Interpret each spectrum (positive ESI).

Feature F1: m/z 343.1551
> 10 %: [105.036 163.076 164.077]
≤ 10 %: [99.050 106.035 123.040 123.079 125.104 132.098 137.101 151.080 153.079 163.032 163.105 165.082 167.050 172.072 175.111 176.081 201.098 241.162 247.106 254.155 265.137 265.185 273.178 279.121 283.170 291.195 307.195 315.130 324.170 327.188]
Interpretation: [M+H]+ of C20H22O5; best candidate, uncertain: Di(propylene glycol) dibenzoate, CC(COCC(C)OC(=O)c1ccccc1)OC(=O)c1ccccc1. This scan alone may not settle the call. RT 3.4 min.
Peaks: 163.076 = C10H11O2+
Chance of each structure for C20H22O5 [M+H]+: Di(propylene glycol) dibenzoate, CC(COCC(C)OC(=O)c1ccccc1)OC(=O)c1ccccc1 (50%); 3-(3-benzoyloxypropoxy)propyl benzoate, O=C(OCCCOCCCOC(=O)c1ccccc1)c1ccccc1 (6%); 2-(2-benzoyloxypropoxy)propyl benzoate, CC(COC(=O)c1ccccc1)OCC(C)OC(=O)c1ccccc1 (5%); none of these (39%)

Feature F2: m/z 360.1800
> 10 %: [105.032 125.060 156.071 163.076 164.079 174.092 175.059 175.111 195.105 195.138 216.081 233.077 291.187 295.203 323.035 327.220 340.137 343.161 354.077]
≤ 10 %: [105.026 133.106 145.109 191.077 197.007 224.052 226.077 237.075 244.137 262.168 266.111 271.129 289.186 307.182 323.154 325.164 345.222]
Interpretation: Tentatively Di(propylene glycol) dibenzoate, CC(COCC(C)OC(=O)c1ccccc1)OC(=O)c1ccccc1 or a related isomer (C20H22O5, [M+NH4]+). Class: Benzene and substituted derivatives. This scan alone may not settle the call. RT 3.5 min.
Peaks: 105.032 = C7H5O+; 125.060 = C7H9O2+; 163.076 = C10H11O2+; 174.092 = C11H12NO+; 175.059 = C7H11O5+; 175.111 = C12H15O+; 195.138 = C12H19O2+; 237.075 = C12H13O5+
Chance of each structure for C20H22O5 [M+NH4]+: Di(propylene glycol) dibenzoate, CC(COCC(C)OC(=O)c1ccccc1)OC(=O)c1ccccc1 (28%); 2-(2-benzoyloxypropoxy)propyl benzoate, CC(COC(=O)c1ccccc1)OCC(C)OC(=O)c1ccccc1 (11%); 3-(3-benzoyloxypropoxy)propyl benzoate, O=C(OCCCOCCCOC(=O)c1ccccc1)c1ccccc1 (8%); 2-(1-benzoyloxypropan-2-yloxy)propyl benzoate, CC(COC(=O)c1ccccc1)OC(C)COC(=O)c1ccccc1 (6%); none of these (47%)

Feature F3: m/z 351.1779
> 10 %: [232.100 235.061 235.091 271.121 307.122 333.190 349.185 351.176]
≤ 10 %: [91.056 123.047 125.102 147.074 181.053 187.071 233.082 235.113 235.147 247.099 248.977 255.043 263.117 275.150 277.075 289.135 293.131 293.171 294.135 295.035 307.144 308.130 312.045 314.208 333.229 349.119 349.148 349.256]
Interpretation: Ion formula probably C17H28NaO6+. This spectrum alone may not be enough to confirm it. RT 3.4 min.

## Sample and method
Sample origin: Homo sapiens
Acquired on: maXis
Preparation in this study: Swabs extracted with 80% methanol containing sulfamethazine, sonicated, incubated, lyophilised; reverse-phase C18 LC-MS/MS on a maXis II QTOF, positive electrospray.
Sample: material: skin swab; clinical group: deceased; treatment: decomposition of donor body outdoors; extract: 80% methanol; method: reverse phase C18, positive ESI, maXis II
Title: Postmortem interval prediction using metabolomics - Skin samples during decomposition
